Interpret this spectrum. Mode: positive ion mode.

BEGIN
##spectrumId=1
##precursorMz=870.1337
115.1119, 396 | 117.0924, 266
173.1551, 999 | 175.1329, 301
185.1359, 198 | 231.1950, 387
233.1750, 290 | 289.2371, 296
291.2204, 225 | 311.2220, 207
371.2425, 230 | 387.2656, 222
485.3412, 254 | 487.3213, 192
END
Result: No formula scored well. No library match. RT = 8.1 min

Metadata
Organism: Homo sapiens
Acquired on: maXis
Study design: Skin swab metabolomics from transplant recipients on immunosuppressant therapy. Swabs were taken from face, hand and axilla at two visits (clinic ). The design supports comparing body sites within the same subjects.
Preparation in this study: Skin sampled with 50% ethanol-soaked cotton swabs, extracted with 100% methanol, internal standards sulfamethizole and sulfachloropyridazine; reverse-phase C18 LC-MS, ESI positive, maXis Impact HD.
Extract: methanol 100%
Material: axilla skin swab
Time: lab visit
Treatment: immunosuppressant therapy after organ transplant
Side: Right
Clinical group: transplant recipients, chronic illness
Method: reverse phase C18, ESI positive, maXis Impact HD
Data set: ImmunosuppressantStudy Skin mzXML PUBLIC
